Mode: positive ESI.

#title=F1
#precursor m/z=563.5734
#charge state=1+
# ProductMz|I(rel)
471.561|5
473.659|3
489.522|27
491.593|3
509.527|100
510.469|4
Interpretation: Candidate ion formulas, none certain: C38H75O2+ (32% of fragment height). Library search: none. Observed at 69.0 min.

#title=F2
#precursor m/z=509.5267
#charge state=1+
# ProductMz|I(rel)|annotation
95.085|66|C7H11+
97.101|85|C7H13+
103.075|100|C5H11O2+
109.101|55|C8H13+
117.091|44|C6H13O2+
121.101|52|C9H13+
125.096|52|C8H13O+
135.116|63|C10H15+
139.111|61|C9H15O+
149.132|62|C11H17+
153.127|48|C10H17O+
163.148|42|C12H19+
177.163|39|C13H21+
509.529|82|precursor
Interpretation: Tentatively Methyl Tritriacontanoate, CCCCCCCCCCCCCCCCCCCCCCCCCCCCCCCCC(=O)OC or a related isomer (C34H68O2, [M+H]+). Likely class: Fatty Acyls. Estimated probability 0.51. Observed at 69.0 min.
Ranked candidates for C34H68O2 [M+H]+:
  Methyl Tritriacontanoate, CCCCCCCCCCCCCCCCCCCCCCCCCCCCCCCCC(=O)OC, p=14%
  decyl tetracosanoate, CCCCCCCCCCCCCCCCCCCCCCCC(=O)OCCCCCCCCCC, p=8%
  octyl hexacosanoate, CCCCCCCCCCCCCCCCCCCCCCCCCC(=O)OCCCCCCCC, p=6%
  something else, p=72%

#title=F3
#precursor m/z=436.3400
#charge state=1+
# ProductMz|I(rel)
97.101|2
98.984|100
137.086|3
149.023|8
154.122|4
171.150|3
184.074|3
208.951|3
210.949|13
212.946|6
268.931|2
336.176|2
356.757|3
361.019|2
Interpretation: Best ion formula, uncertain: C26H46NO4+. A better scan would help confirm this. Some main peaks are unassigned, so the spectrum may be mixed. Observed at 68.7 min.

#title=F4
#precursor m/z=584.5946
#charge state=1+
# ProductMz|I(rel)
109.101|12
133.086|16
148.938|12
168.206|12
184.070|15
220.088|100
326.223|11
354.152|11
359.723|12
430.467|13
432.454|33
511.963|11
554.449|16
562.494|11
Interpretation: Low-mass fragments fit 133.086 C6H13O3+, 109.101 C8H13+. Commonly read as 133.086 (polyethylene glycol unit), though other structures fit. Candidate ion formulas, none certain: C37H78NO3+ (37% of fragment height). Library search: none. Observed at 68.5 min.

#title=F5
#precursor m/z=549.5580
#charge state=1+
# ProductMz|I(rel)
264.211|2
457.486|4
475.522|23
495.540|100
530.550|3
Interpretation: Reads as inorganic or metal-containing ion. Estimated probability 0.80. Observed at 68.4 min.

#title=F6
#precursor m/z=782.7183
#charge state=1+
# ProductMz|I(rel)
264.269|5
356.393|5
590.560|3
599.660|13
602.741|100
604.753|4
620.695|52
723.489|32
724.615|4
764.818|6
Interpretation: Best ion formula, uncertain: C48H96NO6+. Some main peaks are unassigned, so the spectrum may be mixed. Observed at 70.1 min.

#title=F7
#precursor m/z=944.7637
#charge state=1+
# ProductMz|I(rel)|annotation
269.212|4|
287.198|3|
311.243|4|
313.252|21|C22H33O+
597.568|3|
599.544|100|C43H69N+•
601.619|5|
623.535|81|
625.552|3|
671.621|17|C44H81NO3+•
909.724|3|
926.048|4|
927.080|4|
927.804|44|
Interpretation: Best ion formula, uncertain: C61H102NO6+. Estimated probability 0.51. Observed at 69.3 min.

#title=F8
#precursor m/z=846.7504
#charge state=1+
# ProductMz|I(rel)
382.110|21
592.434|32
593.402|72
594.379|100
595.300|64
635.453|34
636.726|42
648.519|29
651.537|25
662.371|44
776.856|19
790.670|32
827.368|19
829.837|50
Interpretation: Best ion formula, uncertain: C53H100NO6+. Observed at 70.0 min.

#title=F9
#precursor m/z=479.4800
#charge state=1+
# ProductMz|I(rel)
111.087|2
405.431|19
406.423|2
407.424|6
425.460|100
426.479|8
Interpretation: Best ion formula, uncertain: C32H63O2+. A better scan would help confirm this. Some main peaks are unassigned, so the spectrum may be mixed. Observed at 69.1 min.

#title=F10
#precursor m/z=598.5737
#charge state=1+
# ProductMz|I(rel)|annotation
95.085|14|C7H11+
115.075|100|C6H11O2+
129.091|60|C7H13O2+
183.847|10|
197.900|11|
243.997|15|
255.964|13|
323.350|14|
414.011|14|
433.211|11|
507.511|41|C34H67O2+ (C3H9NO2 lost)
521.530|33|C35H69O2+ (C2H7NO2 lost)
Interpretation: Best ion formula, uncertain: C37H76NO4+. Estimated probability 0.72. Observed at 68.3 min.

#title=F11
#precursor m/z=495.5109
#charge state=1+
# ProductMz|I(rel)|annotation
95.085|48|C7H11+
97.101|51|C7H13+
103.075|64|C5H11O2+
109.101|42|C8H13+
117.091|27|C6H13O2+
121.101|41|C9H13+
125.096|31|C8H13O+
135.116|48|C10H15+
139.111|38|C9H15O+
149.132|37|C11H17+
153.127|29|C10H17O+
163.148|30|C12H19+
383.139|70|
439.202|100|
Interpretation: Best ion formula, uncertain: C33H67O2+. Estimated probability 0.59. Observed at 68.4 min.

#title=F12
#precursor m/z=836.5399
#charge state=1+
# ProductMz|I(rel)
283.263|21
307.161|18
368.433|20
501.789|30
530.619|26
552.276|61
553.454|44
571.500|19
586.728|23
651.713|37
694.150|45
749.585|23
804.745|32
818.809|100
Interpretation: Ion formula C46H79NO10P+; adduct and structure open. A better scan would help confirm this. Observed at 69.4 min.

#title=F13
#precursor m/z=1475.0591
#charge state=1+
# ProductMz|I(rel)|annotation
95.086|7|C7H11+
256.959|14|
274.969|100|
278.939|10|
339.289|8|C21H39O3+
552.291|6|
575.498|14|
576.507|10|
578.515|7|
604.525|7|
835.336|6|
1128.862|7|
1297.828|20|
1403.259|7|
Interpretation: Best ion formula, uncertain: C81H154NO17P2+. Estimated probability 0.71. Observed at 68.6 min.

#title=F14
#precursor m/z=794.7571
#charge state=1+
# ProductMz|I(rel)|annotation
93.070|5|C7H9+
95.085|4|C7H11+
97.101|5|C7H13+
109.101|6|C8H13+
121.101|6|C9H13+
135.117|4|C10H15+
156.053|4|
184.073|12|C9H12O4+•
252.267|9|C17H34N+
264.268|100|C18H34N+
265.273|4|
282.278|10|C18H36NO+
312.128|4|
433.185|4|
Interpretation: Likely formula C50H99NO5 ([M+H]+, ion C50H100NO5+). Estimated probability 0.76. Observed at 69.1 min.
Ranked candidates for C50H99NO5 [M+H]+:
  CCCCCCCCCCCCCC=CC(O)C(CO)NC(=O)CCCCCCCCCCCCCCCOCCCCCCCCCCCCCCCCO, p=17%
  CCCCCCCCCCCCCC=CC(O)C(CO)NC(=O)CCCCCCCCCCCCCCCCCCCCCCCCCCCCCOCCO (in silico), p=4%
  something else, p=79%

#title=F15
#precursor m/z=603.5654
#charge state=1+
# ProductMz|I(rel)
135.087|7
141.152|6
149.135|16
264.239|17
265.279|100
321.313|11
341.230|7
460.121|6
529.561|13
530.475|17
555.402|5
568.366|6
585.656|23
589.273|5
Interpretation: Best ion formula, uncertain: C38H76NaO3+. This ion alone may not settle the call. Observed at 69.2 min.

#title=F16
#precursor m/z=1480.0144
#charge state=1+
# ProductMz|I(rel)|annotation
95.085|15|C7H11+
97.101|7|C7H13+
109.101|10|C8H13+
111.116|5|C8H15+
121.101|12|C9H13+
123.117|4|C9H15+
135.116|9|C10H15+
149.132|5|C11H17+
176.992|9|C3H7NaO5P+
195.002|7|C3H9NaO6P+
256.958|19|C3H8NaO8P2+
265.251|9|C18H33O+
274.968|100|C3H10NaO9P2+
603.533|24|
Interpretation: Likely formula C81H150O17P2 ([M+Na]+, ion C81H150NaO17P2+). Likely class: Glycerophospholipids. Estimated probability 0.73. Observed at 68.6 min.

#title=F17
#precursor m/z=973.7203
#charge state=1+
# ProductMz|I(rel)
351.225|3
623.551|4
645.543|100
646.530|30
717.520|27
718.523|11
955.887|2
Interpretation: Best ion formula, uncertain: C63H98NaO6+. Observed at 69.1 min.

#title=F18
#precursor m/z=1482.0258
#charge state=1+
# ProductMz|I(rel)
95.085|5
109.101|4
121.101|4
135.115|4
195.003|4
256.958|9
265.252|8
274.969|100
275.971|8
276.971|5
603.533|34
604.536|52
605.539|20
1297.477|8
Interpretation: Best ion formula, uncertain: C81H150NaO17P2+. The selected precursor is its M+2 isotope peak. Observed at 67.8 min.

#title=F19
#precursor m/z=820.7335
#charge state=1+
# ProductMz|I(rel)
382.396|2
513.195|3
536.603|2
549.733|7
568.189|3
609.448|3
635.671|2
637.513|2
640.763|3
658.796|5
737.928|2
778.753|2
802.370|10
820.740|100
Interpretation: Ion formula C51H98NO6+; adduct and structure open. A better scan would help confirm this. Observed at 69.9 min.

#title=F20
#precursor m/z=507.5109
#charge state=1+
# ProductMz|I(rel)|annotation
95.085|100|C7H11+
97.101|85|C7H13+
107.086|21|C8H11+
109.101|85|C8H13+
111.116|43|C8H15+
121.101|46|C9H13+
123.116|47|C9H15+
125.096|26|C8H13O+
135.117|49|C10H15+
149.132|40|C11H17+
163.148|28|C12H19+
219.210|30|C16H27+
243.017|25|
271.048|25|
Interpretation: Best ion formula, uncertain: C34H67O2+. Estimated probability 0.78. Observed at 68.9 min.

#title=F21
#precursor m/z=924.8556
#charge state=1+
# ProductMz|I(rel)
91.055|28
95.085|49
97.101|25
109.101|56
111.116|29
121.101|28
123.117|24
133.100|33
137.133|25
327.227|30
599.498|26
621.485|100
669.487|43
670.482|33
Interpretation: Low-mass fragments fit 137.133 C10H17+, 133.100 C10H13+, 123.117 C9H15+, 121.101 C9H13+, 111.116 C8H15+, 109.101 C8H13+, 97.101 C7H13+, 95.085 C7H11+, 91.055 C7H7+. Commonly read as 91.055 (benzyl or tropylium), though other structures fit. No confident formula. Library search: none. Observed at 70.0 min.

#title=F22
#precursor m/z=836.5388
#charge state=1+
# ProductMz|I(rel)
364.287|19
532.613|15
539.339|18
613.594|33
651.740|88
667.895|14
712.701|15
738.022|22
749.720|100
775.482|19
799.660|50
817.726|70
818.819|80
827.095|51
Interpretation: Ion formula C46H79NO10P+; adduct and structure open. A better scan would help confirm this. Observed at 68.3 min.

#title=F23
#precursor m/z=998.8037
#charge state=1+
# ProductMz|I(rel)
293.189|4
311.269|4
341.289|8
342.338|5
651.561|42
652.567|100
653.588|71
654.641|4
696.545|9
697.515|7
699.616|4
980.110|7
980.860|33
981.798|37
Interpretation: Ion formula C65H106NO6+; adduct and structure open. Likely class: Glycerolipids. The selected precursor is its M+2 isotope peak. Estimated probability 0.90. Observed at 70.1 min.

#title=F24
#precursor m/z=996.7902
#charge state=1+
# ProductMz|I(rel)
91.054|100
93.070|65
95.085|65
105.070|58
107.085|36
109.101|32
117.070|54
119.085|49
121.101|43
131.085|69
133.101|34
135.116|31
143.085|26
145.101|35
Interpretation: Best ion formula, uncertain: C65H104NO6+. Observed at 69.2 min.

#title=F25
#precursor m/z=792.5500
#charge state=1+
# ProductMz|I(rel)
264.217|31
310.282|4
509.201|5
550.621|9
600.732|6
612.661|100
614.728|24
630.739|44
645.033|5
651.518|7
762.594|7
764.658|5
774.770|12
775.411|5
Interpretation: Best ion formula, uncertain: C45H79NO8P+. Some main peaks are unassigned, so the spectrum may be mixed. Observed at 68.1 min.

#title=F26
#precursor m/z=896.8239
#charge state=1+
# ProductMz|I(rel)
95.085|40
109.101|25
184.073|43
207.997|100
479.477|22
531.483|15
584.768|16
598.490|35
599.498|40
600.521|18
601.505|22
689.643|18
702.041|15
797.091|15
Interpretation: Low-mass fragments fit 109.101 C8H13+, 95.085 C7H11+. No confident formula. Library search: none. Observed at 68.9 min.

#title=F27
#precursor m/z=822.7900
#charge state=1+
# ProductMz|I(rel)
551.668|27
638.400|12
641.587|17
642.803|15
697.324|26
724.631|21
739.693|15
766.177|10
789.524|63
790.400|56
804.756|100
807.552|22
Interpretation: Best ion formula, uncertain: C52H104NO5+. A better scan would help confirm this. Observed at 70.1 min.

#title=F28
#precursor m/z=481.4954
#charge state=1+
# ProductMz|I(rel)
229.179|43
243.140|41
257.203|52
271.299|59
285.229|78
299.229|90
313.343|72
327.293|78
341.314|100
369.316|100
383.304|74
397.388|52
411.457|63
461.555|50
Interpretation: Best ion formula, uncertain: C32H65O2+. A better scan would help confirm this. Some main peaks are unassigned, so the spectrum may be mixed. Observed at 67.6 min.

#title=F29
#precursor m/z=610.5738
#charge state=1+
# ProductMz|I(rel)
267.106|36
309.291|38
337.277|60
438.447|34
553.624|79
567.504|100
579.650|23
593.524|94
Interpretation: Best ion formula, uncertain: C38H76NO4+. Observed at 67.7 min.

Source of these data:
Organism or sample type: Mus musculus
Instrument: LTQ Orbitrap Velos
Treatment: mock (PBS)
Time: 4 days
Extract: MPLEx chloroform/methanol, lipid phase
Material: brain cortex
Strain: C57BL/6J
Method: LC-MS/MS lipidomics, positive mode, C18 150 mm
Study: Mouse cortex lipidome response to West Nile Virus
